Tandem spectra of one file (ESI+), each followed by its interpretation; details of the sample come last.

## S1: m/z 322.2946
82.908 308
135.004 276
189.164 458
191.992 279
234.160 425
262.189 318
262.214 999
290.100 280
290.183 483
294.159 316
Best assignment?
Ion formula probably C17H40NO4+. This ion alone may not settle the call. RT = 10.0 min

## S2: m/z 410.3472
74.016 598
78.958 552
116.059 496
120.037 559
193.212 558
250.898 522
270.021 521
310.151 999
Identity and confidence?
The ion is C21H48NO6+. This scan alone may not settle the call. RT = 9.9 min

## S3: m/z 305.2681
57.069 120 C4H9+
71.085 208 C5H11+
85.101 235 C6H13+
89.059 999
107.070 156 C4H11O3+
130.086 81
133.085 250
151.096 384 C6H15O4+
273.184 60
Identity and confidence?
Tentatively 2-[2-(2-undecoxyethoxy)ethoxy]ethanol, CCCCCCCCCCCOCCOCCOCCO or a related isomer (C17H36O4, [M+H]+). Class: Organooxygen compounds. Confidence 0.70. RT = 10.0 min.
Structure candidates for C17H36O4 [M+H]+, most likely first: 0.70 2-[2-(2-undecoxyethoxy)ethoxy]ethanol, CCCCCCCCCCCOCCOCCOCCO; 0.04 2-[2-[2-(2-methyldecoxy)ethoxy]ethoxy]ethanol, CCCCCCCCC(C)COCCOCCOCCO; 0.26 not listed

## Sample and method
Source given for the study: environmental samples
Mass spectrometer: LTQ Orbitrap Elite
This injection: material: seawater dissolved organic matter; extract: PPL solid-phase extraction; setting: coastal pier, diel sampling; method: positive mode DDA LC-MS/MS, LTQ Orbitrap Elite
Study: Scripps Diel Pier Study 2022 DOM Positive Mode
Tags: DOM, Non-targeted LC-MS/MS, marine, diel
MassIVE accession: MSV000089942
